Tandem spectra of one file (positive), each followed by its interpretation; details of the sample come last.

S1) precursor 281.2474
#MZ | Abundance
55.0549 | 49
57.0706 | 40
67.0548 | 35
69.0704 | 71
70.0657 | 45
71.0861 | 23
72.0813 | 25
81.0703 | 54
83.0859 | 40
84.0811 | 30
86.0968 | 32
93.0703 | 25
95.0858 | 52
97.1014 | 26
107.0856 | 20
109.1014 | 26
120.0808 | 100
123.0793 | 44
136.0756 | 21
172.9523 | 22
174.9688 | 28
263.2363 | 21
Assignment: Low-mass fragments fit 109.1014 C8H13+, 107.0856 C8H11+, 97.1014 C7H13+, 95.0858 C7H11+, 93.0703 C7H9+, 83.0859 C6H11+, 81.0703 C6H9+, 72.0813 C4H10N+, 71.0861 C5H11+, 70.0657 C4H8N+, 69.0704 C5H9+, 67.0548 C5H7+, 57.0706 C4H9+, 55.0549 C4H7+. RT = 1.0 min

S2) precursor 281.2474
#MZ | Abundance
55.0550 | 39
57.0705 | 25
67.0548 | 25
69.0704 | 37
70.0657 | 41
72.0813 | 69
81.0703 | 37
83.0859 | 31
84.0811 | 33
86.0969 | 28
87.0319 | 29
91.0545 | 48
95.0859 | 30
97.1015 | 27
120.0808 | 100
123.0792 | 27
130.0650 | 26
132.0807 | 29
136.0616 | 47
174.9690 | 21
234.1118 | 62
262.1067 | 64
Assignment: Low-mass fragments fit 97.1015 C7H13+, 95.0859 C7H11+, 83.0859 C6H11+, 81.0703 C6H9+, 72.0813 C4H10N+, 70.0657 C4H8N+, 69.0704 C5H9+, 67.0548 C5H7+, 57.0705 C4H9+, 55.0550 C4H7+. RT = 0.8 min

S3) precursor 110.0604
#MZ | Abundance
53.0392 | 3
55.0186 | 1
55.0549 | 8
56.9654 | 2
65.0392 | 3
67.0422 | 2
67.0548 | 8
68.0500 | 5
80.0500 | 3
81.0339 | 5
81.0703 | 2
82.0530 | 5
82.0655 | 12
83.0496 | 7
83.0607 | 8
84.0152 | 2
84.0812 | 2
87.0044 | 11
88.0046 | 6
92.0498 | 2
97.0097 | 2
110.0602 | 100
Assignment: Ion formula C6H8NO+; adduct and structure open. A better scan would help confirm this. (p = 0.98). RT = 1.0 min.
Assigned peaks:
  53.0392 C4H5+ (C2H3NO lost)
  55.0186 C3H3O+ (C3H5N lost)
  55.0549 C4H7+ (C2HNO lost)
  65.0392 C5H5+ (CH3NO lost)
  67.0548 C5H7+ (HNCO lost)
  68.0500 C4H6N+ (C2H2O lost)
  80.0500 C5H6N+ (CH2O lost)
  81.0339 C5H5O+ (CH3N lost)
  82.0655 C5H8N+ (CO lost)
  83.0496 C5H7O+ (HCN lost)
  92.0498 C6H6N+ (H2O lost)
  110.0602 C6H8NO+ precursor

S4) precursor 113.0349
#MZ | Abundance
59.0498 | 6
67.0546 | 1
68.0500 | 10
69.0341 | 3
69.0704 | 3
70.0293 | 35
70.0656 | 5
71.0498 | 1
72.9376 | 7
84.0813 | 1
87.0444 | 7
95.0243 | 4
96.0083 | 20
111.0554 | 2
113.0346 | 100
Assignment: Tentatively Uracil, O=c1cc[nH]c(=O)[nH]1 (C4H4N2O2, [M+H]+). Likely class: Diazines. (p = 0.57). RT = 0.9 min.
Assigned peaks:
  70.0293 C3H4NO+ (HNCO lost)
  95.0243 C4H3N2O+ (H2O lost)
  96.0083 C4H2NO2+ (NH3 lost)
  113.0346 C4H5N2O2+ precursor
Ranked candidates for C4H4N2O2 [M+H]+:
  Uracil, O=c1cc[nH]c(=O)[nH]1 57%
  none of these 43%

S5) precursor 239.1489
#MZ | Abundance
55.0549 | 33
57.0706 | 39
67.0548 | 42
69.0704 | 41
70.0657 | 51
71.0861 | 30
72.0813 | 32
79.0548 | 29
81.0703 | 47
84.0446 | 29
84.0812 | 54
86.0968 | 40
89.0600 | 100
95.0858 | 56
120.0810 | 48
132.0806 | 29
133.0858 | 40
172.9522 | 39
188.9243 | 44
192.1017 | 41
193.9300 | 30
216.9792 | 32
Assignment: Low-mass fragments fit 132.0806 C9H10N+, 120.0810 C8H10N+, 89.0600 C4H9O2+, 86.0968 C5H12N+, 84.0812 C5H10N+, 84.0446 C4H6NO+, 79.0548 C6H7+, 72.0813 C4H10N+, 71.0861 C5H11+, 70.0657 C4H8N+, 69.0704 C5H9+, 67.0548 C5H7+, 57.0706 C4H9+, 55.0549 C4H7+. RT = 0.8 min

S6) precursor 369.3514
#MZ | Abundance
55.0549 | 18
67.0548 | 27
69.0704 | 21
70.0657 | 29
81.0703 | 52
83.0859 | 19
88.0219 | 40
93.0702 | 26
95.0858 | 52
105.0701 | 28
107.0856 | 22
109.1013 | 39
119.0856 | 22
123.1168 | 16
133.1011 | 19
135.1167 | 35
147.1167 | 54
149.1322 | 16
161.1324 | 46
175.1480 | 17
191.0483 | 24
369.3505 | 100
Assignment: Low-mass fragments fit 161.1324 C12H17+, 149.1322 C11H17+, 147.1167 C11H15+, 135.1167 C10H15+, 133.1011 C10H13+, 123.1168 C9H15+, 119.0856 C9H11+, 109.1013 C8H13+, 107.0856 C8H11+, 105.0701 C8H9+, 95.0858 C7H11+, 93.0702 C7H9+, 83.0859 C6H11+, 81.0703 C6H9+, 70.0657 C4H8N+, 69.0704 C5H9+, 67.0548 C5H7+, 55.0549 C4H7+. RT = 0.8 min

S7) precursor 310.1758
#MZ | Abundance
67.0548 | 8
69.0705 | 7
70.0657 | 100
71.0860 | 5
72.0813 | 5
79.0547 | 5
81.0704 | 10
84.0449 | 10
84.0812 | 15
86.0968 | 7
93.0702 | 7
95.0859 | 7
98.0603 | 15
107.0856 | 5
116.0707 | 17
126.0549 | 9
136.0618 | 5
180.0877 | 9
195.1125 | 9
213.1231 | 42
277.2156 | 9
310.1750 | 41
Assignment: Likely Pro-Pro-Pro, O=C(O)C1CCCN1C(=O)C1CCCN1C(=O)C1CCCN1 or a close isomer (C15H23N3O4, [M+H]+). Likely class: Polypeptides. (p = 0.72). RT = 0.9 min.
Assigned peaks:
  67.0548 C5H7+
  69.0705 C5H9+
  70.0657 C4H8N+
  71.0860 C5H11+
  72.0813 C4H10N+
  79.0547 C6H7+
  81.0704 C6H9+
  84.0449 C4H6NO+
  84.0812 C5H10N+
  86.0968 C5H12N+
  93.0702 C7H9+
  95.0859 C7H11+
  98.0603 C5H8NO+
  107.0856 C8H11+
  116.0707 C5H10NO2+
  126.0549 C6H8NO2+
  195.1125 C10H15N2O2+
  213.1231 C10H17N2O3+ (C5H7NO lost)
  310.1750 C15H24N3O4+ precursor
Ranked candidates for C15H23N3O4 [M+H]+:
  Pro-Pro-Pro, O=C(O)C1CCCN1C(=O)C1CCCN1C(=O)C1CCCN1 72%
  none of these 28%

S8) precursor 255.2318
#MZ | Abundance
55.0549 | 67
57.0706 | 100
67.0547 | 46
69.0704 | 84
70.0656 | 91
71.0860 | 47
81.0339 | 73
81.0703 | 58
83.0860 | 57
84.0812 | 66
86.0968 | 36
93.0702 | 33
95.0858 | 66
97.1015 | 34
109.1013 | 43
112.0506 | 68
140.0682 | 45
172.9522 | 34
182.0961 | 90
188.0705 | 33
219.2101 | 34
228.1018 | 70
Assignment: Low-mass fragments fit 109.1013 C8H13+, 97.1015 C7H13+, 95.0858 C7H11+, 83.0860 C6H11+, 81.0703 C6H9+, 71.0860 C5H11+, 69.0704 C5H9+, 67.0547 C5H7+, 57.0706 C4H9+, 55.0549 C4H7+. RT = 1.0 min

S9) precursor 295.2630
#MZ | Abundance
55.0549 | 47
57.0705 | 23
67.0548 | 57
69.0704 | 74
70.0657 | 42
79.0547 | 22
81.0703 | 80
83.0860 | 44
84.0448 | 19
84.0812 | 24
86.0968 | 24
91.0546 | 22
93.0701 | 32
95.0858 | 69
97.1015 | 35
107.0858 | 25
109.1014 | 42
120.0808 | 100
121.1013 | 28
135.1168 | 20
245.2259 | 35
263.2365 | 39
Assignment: Low-mass fragments fit 135.1168 C10H15+, 121.1013 C9H13+, 109.1014 C8H13+, 107.0858 C8H11+, 97.1015 C7H13+, 95.0858 C7H11+, 93.0701 C7H9+, 91.0546 C7H7+, 86.0968 C5H12N+, 84.0812 C5H10N+, 84.0448 C4H6NO+, 83.0860 C6H11+, 81.0703 C6H9+, 79.0547 C6H7+, 70.0657 C4H8N+, 69.0704 C5H9+, 67.0548 C5H7+, 57.0705 C4H9+, 55.0549 C4H7+. RT = 0.8 min

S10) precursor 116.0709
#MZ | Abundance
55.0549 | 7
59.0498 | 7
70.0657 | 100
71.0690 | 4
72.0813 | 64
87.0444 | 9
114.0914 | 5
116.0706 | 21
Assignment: Tentatively Proline, O=C(O)C1CCCN1 (C5H9NO2, [M+H]+). Likely class: Carboxylic acids and derivatives. (p = 0.68). RT = 1.0 min.
Assigned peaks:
  55.0549 C4H7+ (CH3NO2 lost)
  59.0498 C3H7O+ (C2H3NO lost)
  70.0657 C4H8N+ (CH2O2 lost)
  72.0813 C4H10N+ (CO2 lost)
  87.0444 C4H7O2+ (CH3N lost)
  116.0706 C5H10NO2+ precursor
Ranked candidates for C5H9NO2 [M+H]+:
  Proline, O=C(O)C1CCCN1 68%
  2-imino-3-methylbutanoic acid, CC(C)C(=N)C(=O)O 4%
  2-(prop-1-enylamino)acetic acid, CC=CNCC(=O)O 3%
  none of these 25%

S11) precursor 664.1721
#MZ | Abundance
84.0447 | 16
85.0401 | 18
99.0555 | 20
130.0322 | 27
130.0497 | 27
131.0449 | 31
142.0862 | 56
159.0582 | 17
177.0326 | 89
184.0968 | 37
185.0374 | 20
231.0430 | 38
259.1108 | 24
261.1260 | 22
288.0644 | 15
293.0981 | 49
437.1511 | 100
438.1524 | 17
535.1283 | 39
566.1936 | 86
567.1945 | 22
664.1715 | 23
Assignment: Low-mass fragments fit 130.0497 C5H8NO3+, 99.0555 C4H7N2O+, 85.0401 C3H5N2O+, 84.0447 C4H6NO+. RT = 0.9 min

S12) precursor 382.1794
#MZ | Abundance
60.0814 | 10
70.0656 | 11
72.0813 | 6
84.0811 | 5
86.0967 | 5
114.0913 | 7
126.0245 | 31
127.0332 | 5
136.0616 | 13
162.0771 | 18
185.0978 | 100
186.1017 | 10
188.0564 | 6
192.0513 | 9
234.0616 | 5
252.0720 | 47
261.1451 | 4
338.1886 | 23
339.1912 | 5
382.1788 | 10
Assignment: Reads as metal adduct ion. (p = 0.53). RT = 0.8 min

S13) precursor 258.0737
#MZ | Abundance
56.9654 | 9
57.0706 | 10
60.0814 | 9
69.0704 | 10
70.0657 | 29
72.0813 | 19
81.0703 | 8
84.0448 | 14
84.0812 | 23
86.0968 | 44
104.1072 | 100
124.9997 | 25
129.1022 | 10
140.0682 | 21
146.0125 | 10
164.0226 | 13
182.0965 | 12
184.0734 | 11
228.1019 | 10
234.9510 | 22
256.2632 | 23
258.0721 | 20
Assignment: Ion formula C12H13NNaO4+; adduct and structure open. Another ion of the same compound would help confirm this. RT = 0.9 min

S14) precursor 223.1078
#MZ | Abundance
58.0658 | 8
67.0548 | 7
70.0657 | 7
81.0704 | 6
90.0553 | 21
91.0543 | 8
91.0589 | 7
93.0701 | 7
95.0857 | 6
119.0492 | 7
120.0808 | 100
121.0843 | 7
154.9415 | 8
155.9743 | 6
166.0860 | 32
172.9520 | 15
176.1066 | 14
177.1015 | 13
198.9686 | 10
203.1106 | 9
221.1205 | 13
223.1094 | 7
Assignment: Tentatively Glycyl-phenylalanine, NCC(=O)NC(Cc1ccccc1)C(=O)O or a related isomer (C11H14N2O3, [M+H]+). Likely class: Carboxylic acids and derivatives. (p = 0.58). RT = 0.9 min.
Assigned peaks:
  58.0658 C3H8N+
  67.0548 C5H7+
  70.0657 C4H8N+
  81.0704 C6H9+
  90.0553 C3H8NO2+
  91.0543 C7H7+
  93.0701 C7H9+
  95.0857 C7H11+
  119.0492 C8H7O+
  120.0808 C8H10N+
  166.0860 C9H12NO2+ (C2H3NO lost)
  223.1094 C11H15N2O3+ precursor
Ranked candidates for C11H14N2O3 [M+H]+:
  Glycyl-phenylalanine, NCC(=O)NC(Cc1ccccc1)C(=O)O 58%
  none of these 42%

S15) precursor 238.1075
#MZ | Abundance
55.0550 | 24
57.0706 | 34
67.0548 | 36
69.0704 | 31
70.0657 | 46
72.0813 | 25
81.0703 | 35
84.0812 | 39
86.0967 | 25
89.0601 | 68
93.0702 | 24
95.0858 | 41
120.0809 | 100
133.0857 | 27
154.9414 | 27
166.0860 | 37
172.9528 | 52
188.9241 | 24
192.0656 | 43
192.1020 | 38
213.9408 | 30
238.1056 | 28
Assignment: Ion formula probably C12H16NO4+. (p = 0.83). RT = 0.9 min.
Assigned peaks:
  55.0550 C4H7+
  57.0706 C4H9+
  67.0548 C5H7+
  69.0704 C5H9+
  70.0657 C4H8N+
  72.0813 C4H10N+
  81.0703 C6H9+
  84.0812 C5H10N+
  86.0967 C5H12N+
  89.0601 C4H9O2+
  93.0702 C7H9+
  95.0858 C7H11+
  120.0809 C8H10N+
  133.0857 C6H13O3+
  166.0860 C9H12NO2+ (C3H4O2 lost)
  192.0656 C10H10NO3+ (C2H6O lost)
  192.1020 C11H14NO2+ (CH2O2 lost)
  238.1056 C12H16NO4+ precursor

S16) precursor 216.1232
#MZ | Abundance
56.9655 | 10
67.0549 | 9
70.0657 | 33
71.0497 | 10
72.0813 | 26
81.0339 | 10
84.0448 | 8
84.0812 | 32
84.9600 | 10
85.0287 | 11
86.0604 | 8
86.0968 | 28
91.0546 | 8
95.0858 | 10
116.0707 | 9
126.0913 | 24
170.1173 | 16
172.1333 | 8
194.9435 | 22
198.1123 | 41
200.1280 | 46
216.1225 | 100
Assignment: Likely formula C10H17NO4 ([M+H]+, ion C10H18NO4+). (p = 0.82). RT = 0.9 min.
Assigned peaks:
  67.0549 C5H7+
  70.0657 C4H8N+
  71.0497 C4H7O+
  72.0813 C4H10N+
  81.0339 C5H5O+
  84.0448 C4H6NO+
  84.0812 C5H10N+
  85.0287 C4H5O2+
  86.0604 C4H8NO+
  86.0968 C5H12N+
  91.0546 C7H7+
  95.0858 C7H11+
  116.0707 C5H10NO2+
  126.0913 C7H12NO+ (C3H6O3 lost)
  170.1173 C9H16NO2+ (CH2O2 lost)
  172.1333 C9H18NO2+ (CO2 lost)
  198.1123 C10H16NO3+ (H2O lost)
  216.1225 C10H18NO4+ precursor
Ranked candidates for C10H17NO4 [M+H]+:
  1-(2-hydroxy-3-methylbutanoyl)pyrrolidine-2-carboxylic acid, CC(C)C(O)C(=O)N1CCCC1C(=O)O 7%
  3-methyl-2-(4-oxopentanoylamino)butanoic acid, CC(=O)CCC(=O)NC(C(=O)O)C(C)C 3%
  none of these 90%

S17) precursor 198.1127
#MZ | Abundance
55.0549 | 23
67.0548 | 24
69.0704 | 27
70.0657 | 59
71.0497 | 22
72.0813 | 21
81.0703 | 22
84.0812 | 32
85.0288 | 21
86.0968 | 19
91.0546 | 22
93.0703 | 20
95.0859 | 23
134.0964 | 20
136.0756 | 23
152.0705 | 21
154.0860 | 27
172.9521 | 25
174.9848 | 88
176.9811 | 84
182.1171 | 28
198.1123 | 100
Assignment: Ion formula C10H16NO3+; adduct and structure open. (p = 0.92). RT = 1.0 min.
Assigned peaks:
  55.0549 C4H7+
  67.0548 C5H7+
  69.0704 C5H9+
  70.0657 C4H8N+
  71.0497 C4H7O+
  72.0813 C4H10N+
  81.0703 C6H9+
  84.0812 C5H10N+
  85.0288 C4H5O2+
  86.0968 C5H12N+
  91.0546 C7H7+
  93.0703 C7H9+
  95.0859 C7H11+
  134.0964 C9H12N+ (CH2O2 + H2O lost)
  136.0756 C8H10NO+ (C2H6O2 lost)
  152.0705 C8H10NO2+ (C2H6O lost)
  154.0860 C8H12NO2+ (C2H4O lost)
  198.1123 C10H16NO3+ precursor
Ranked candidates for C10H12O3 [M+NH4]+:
  Coniferyl alcohol, COc1cc(C=CCO)ccc1O 11%
  none of these 89%

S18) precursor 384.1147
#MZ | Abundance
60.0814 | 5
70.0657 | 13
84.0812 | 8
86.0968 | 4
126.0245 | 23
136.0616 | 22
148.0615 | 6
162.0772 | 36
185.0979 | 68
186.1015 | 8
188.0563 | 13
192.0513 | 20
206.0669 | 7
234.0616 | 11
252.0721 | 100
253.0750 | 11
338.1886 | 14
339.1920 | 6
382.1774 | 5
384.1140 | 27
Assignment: Likely S-N6-succinyladenosine, O=C(O)CC(Nc1ncnc2c1ncn2C1OC(CO)C(O)C1O)C(=O)O (C14H17N5O8, [M+H]+). Likely class: Purine nucleosides. (p = 0.75). RT = 0.9 min.
Assigned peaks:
  60.0814 C3H10N+
  70.0657 C4H8N+
  84.0812 C5H10N+
  86.0968 C5H12N+
  384.1140 C14H18N5O8+ precursor
Ranked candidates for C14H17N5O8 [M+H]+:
  S-N6-succinyladenosine, O=C(O)CC(Nc1ncnc2c1ncn2C1OC(CO)C(O)C1O)C(=O)O 75%
  none of these 25%

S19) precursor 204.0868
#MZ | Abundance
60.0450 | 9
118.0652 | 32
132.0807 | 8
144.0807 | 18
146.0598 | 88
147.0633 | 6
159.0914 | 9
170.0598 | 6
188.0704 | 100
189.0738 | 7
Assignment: Ion formula probably C8H14NO5+. A better scan would help confirm this. Some main peaks are unassigned, so the spectrum may be mixed. RT = 1.0 min

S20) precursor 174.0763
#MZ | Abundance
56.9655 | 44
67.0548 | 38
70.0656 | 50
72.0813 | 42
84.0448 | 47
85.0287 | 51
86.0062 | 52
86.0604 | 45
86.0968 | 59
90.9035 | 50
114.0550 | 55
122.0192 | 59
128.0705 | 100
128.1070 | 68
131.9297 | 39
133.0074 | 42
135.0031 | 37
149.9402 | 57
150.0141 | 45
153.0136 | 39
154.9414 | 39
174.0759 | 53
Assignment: Ion formula C7H12NO4+; adduct and structure open. A better scan would help confirm this. RT = 1.0 min

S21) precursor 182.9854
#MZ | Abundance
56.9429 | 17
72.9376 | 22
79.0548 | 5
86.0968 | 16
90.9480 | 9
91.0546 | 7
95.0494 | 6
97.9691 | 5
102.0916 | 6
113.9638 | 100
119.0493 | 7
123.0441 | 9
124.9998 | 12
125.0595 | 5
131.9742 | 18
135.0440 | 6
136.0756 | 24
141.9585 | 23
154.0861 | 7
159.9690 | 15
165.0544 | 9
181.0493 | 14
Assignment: Likely iron adduct ion: FeC5H7N2O2+. (p = 0.76). RT = 0.9 min

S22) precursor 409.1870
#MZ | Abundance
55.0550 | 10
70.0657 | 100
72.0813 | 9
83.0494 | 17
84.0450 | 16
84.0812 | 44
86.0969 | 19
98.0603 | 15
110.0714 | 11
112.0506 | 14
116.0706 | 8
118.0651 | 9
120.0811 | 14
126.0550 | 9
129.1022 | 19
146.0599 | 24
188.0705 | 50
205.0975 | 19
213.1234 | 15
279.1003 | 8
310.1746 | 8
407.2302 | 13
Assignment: Ion formula probably C22H25N4O4+. A better scan would help confirm this. (p = 0.63). RT = 1.0 min.
Assigned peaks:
  55.0550 C4H7+
  70.0657 C4H8N+
  72.0813 C4H10N+
  83.0494 C5H7O+
  84.0450 C4H6NO+
  84.0812 C5H10N+
  86.0969 C5H12N+
  98.0603 C5H8NO+
  110.0714 C5H8N3+
  112.0506 C4H6N3O+
  116.0706 C5H10NO2+
  118.0651 C8H8N+
  120.0811 C8H10N+
  126.0550 C6H8NO2+
  129.1022 C6H13N2O+
  146.0599 C9H8NO+
  188.0705 C11H10NO2+
  205.0975 C11H13N2O2+
  213.1234 C10H17N2O3+

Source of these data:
Species: Mus musculus
Mass spectrometer: Q Exactive Plus
This injection: method: C8 column, positive mode, Q Exactive Plus; treatment: infected, vehicle (water); strain: C3H/HeJ; time: 17 days after infection; material: liver; health: acute Chagas disease
Dataset: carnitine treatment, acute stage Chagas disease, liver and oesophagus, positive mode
